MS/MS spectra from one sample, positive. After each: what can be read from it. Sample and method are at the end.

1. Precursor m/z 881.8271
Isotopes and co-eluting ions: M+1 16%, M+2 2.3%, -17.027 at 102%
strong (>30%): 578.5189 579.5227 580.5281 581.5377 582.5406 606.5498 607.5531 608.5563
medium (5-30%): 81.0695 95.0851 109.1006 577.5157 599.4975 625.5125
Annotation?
Fragments with one fitting formula: 109.1006 C8H13+, 95.0851 C7H11+, 81.0695 C6H9+. It comes off at 15.4 min. Collision energy 27.

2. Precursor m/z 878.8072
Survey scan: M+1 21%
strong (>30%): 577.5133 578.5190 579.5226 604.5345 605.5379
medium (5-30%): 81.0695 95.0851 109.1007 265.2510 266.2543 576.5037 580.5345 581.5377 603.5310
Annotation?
Ion formula probably C55H106NO6+. What was isolated is the M+2 isotope of that ion. It comes off at 15.3 min. Collision energy 27.

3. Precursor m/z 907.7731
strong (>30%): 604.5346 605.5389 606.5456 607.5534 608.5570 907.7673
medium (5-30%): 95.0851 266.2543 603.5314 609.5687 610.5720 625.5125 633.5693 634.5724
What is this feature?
The ion is C57H104NaO6+. A better scan would help confirm this. Some main peaks are unassigned, so the spectrum may be mixed. The spectrum may be mixed. It comes off at 15.4 min. Collision energy 27.

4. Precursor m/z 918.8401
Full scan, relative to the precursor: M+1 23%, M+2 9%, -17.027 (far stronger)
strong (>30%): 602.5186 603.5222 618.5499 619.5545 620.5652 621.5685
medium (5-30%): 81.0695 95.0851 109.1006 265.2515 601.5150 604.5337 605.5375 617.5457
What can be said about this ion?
The ion is C58H110NO6+. Class: Glycerolipids. What was isolated is the M+2 isotope of that ion. It comes off at 15.3 min. Collision energy 27.

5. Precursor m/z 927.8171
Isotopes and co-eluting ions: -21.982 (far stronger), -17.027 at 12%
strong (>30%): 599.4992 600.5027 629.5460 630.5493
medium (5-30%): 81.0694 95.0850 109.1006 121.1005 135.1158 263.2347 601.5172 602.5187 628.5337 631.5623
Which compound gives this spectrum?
The ion is C59H108NO6+. Class: Glycerolipids. What was isolated is the M+1 isotope of that ion. It comes off at 15.2 min. Collision energy 27.

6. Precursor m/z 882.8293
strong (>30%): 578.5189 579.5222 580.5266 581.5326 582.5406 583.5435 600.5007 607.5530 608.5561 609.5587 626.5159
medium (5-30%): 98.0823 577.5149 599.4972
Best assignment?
No annotation. The spectrum may be mixed. It comes off at 15.4 min. Collision energy 27.

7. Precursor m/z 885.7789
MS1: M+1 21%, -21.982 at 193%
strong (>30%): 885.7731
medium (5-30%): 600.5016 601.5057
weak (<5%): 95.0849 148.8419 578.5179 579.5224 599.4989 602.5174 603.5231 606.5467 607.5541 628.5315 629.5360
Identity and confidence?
Ion formula probably C56H102NO6+. What was isolated is the M+1 isotope of that ion. It comes off at 15.4 min. Collision energy 27.

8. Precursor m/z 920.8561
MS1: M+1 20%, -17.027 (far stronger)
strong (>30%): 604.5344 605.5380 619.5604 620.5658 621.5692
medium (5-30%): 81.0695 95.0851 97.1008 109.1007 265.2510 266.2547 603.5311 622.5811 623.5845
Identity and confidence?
The ion is C58H112NO6+. Class: Glycerolipids. What was isolated is the M+2 isotope of that ion. It comes off at 15.5 min. Collision energy 27.

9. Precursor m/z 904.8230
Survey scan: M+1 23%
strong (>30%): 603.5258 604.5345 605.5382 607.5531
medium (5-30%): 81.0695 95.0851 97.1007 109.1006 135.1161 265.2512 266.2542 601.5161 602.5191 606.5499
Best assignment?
The ion is C57H108NO6+. What was isolated is the M+2 isotope of that ion. It comes off at 15.3 min. Collision energy 27.

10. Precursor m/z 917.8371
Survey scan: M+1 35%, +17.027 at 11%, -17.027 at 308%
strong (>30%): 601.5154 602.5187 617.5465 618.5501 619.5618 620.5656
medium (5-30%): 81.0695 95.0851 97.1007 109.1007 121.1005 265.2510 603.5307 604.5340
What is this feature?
Ion formula probably C58H110NO6+. It comes off at 15.4 min. Collision energy 27.

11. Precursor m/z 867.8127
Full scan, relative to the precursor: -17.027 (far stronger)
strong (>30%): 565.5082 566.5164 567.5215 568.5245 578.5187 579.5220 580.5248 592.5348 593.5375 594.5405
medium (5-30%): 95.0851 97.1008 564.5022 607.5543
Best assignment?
Fragments with one fitting formula: 97.1008 C7H13+, 95.0851 C7H11+. It comes off at 15.3 min. Collision energy 27.

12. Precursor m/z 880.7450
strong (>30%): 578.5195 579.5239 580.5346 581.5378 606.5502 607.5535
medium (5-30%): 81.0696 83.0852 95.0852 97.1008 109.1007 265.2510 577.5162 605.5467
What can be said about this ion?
Fragments with one fitting formula: 109.1007 C8H13+, 97.1008 C7H13+, 95.0852 C7H11+, 83.0852 C6H11+, 81.0696 C6H9+. The spectrum may be mixed. It comes off at 15.4 min. Collision energy 27.

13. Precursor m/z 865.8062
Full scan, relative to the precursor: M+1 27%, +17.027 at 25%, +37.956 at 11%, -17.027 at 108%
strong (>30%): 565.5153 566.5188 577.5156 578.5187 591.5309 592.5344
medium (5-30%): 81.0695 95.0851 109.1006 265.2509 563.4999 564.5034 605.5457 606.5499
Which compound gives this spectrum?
The ion is C54H106NO6+. What was isolated is the M+1 isotope of that ion. It comes off at 15.4 min. Collision energy 27.

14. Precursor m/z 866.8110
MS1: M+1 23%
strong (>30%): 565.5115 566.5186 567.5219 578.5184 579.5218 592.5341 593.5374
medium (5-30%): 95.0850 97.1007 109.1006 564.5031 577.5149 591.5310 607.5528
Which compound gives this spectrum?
Fragments with one fitting formula: 109.1006 C8H13+, 97.1007 C7H13+, 95.0850 C7H11+. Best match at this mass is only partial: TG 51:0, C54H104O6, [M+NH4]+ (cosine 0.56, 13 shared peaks). It comes off at 15.3 min. Collision energy 27.

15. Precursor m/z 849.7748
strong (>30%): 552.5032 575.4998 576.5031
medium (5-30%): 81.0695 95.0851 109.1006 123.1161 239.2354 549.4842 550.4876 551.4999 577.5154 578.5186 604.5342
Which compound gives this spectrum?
The ion is C53H102NO6+. What was isolated is the M+1 isotope of that ion. It comes off at 15.2 min. Collision energy 27.

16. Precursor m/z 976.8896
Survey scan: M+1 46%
strong (>30%): 575.4999 [C37H67O4+] 603.5301 [C39H71O4+] 908.7701
medium (5-30%): 81.0695 [C6H9+] 95.0851 [C7H11+] 97.1004 [C7H13+] 109.1006 [C8H13+] 265.2509 [C18H33O+] 591.4943 [C37H67O5+] 619.5250 [C39H71O5+] 661.6098 [C43H81O4+] 663.6252 [C43H83O4+] 677.6016 [C43H81O5+] 703.6205 [C45H83O5+]
Best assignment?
Ion formula probably C61H118NO7+. It comes off at 15.3 min. Collision energy 27.

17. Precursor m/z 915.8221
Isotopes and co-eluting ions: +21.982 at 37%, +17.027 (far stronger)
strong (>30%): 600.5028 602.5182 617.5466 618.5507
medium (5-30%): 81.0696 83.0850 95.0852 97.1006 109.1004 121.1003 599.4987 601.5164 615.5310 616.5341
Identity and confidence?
Ion formula probably C58H108NO6+. It comes off at 15.4 min. Collision energy 27.

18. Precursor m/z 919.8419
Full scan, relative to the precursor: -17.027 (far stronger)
strong (>30%): 602.5187 603.5217 604.5259 [C38H70NO4+] 618.5497 619.5536 [C35H75N2O6+] 620.5599 [C39H74NO4+] 621.5681 622.5718 [C39H76NO4+]
medium (5-30%): 81.0694 [C6H9+] 95.0851 [C7H11+] 97.1006 [C7H13+] 109.1006 [C8H13+] 605.5379 617.5448
Identity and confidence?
Ion formula probably C57H111N2O6+. This ion alone may not settle the call. It comes off at 15.3 min. Collision energy 27.

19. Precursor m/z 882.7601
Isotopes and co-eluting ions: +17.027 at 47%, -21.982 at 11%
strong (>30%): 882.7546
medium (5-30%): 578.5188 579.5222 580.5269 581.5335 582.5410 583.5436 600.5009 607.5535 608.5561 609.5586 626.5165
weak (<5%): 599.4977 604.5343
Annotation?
Ion formula probably C55H102NaO6+. What was isolated is the M+1 isotope of that ion. It comes off at 15.5 min. Collision energy 27.

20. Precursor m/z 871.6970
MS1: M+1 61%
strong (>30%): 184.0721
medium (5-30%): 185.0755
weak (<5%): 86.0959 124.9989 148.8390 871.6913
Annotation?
[M+H]+ of PC 42:2, C50H96NO8P. What was isolated is the M+1 isotope of that ion. It comes off at 15.3 min. Collision energy 27.

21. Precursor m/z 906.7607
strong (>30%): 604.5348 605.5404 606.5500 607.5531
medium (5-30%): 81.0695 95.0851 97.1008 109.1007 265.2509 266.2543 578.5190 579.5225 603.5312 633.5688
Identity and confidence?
Fragments with one fitting formula: 109.1007 C8H13+, 97.1008 C7H13+, 95.0851 C7H11+, 81.0695 C6H9+. The spectrum may be mixed. It comes off at 15.3 min. Collision energy 27.

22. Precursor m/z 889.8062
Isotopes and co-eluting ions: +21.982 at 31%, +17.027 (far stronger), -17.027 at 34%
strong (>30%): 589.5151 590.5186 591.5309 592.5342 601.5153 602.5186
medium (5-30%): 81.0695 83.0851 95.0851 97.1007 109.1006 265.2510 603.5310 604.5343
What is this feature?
The ion is C56H106NO6+. What was isolated is the M+1 isotope of that ion. It comes off at 15.4 min. Collision energy 27.

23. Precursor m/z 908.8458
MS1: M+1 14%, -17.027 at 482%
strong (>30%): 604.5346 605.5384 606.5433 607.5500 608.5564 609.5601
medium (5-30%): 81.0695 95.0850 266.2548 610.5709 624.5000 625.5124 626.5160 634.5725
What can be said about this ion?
Fragments with one fitting formula: 95.0850 C7H11+, 81.0695 C6H9+. It comes off at 15.4 min. Collision energy 27.

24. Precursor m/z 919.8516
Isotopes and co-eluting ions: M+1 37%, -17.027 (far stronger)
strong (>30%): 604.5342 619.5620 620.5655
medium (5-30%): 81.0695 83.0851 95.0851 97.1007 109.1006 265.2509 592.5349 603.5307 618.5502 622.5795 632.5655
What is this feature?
Ion formula probably C58H112NO6+. It comes off at 15.5 min. Collision energy 27.

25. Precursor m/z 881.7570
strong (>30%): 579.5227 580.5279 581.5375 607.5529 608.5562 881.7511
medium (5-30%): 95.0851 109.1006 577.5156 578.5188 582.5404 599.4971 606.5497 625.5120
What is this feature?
The ion is C55H102NaO6+. A better scan would help confirm this. The spectrum may be mixed. It comes off at 15.4 min. Collision energy 27.

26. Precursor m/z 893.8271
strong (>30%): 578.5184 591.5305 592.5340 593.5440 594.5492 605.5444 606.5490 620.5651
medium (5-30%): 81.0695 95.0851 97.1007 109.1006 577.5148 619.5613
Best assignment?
Fragments with one fitting formula: 109.1006 C8H13+, 97.1007 C7H13+, 95.0851 C7H11+, 81.0695 C6H9+. It comes off at 15.5 min. Collision energy 27.

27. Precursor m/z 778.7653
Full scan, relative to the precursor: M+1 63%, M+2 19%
strong (>30%): 778.7599 [C50H100NO4+ precursor]
medium (5-30%): 255.2302 [C16H31O2+] 283.2612 [C18H35O2+] 311.2923 [C20H39O2+] 494.4901 [C32H64NO2+] 522.5212 [C34H68NO2+]
weak (<5%): 512.4995 540.5314 550.5526 [C36H72NO2+]
Best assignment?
Ion formula probably C50H100NO4+. It comes off at 15.4 min. Collision energy 27.

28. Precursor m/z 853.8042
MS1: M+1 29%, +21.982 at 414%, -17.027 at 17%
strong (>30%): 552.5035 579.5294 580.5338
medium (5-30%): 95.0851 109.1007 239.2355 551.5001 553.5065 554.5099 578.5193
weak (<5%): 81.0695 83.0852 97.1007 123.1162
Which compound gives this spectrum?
Ion formula probably C52H105N2O6+. This ion alone may not settle the call. It comes off at 15.4 min. Collision energy 27.

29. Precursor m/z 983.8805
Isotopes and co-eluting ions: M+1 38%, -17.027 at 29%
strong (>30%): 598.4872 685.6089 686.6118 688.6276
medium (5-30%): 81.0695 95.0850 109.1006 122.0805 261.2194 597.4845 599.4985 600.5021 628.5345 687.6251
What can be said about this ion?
Ion formula probably C63H116NO6+. It comes off at 15.5 min. Collision energy 27.

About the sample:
Species: Helicoverpa armigera
Mass spectrometer: Thermo Fusion Tribrid Orbitrap
This injection: treatment: artificial diet with rCanPI-7 protease inhibitor; time: early response (0.5-6 h); method: positive mode; medium: artificial diet; material: whole larvae; sample source: Early
Study: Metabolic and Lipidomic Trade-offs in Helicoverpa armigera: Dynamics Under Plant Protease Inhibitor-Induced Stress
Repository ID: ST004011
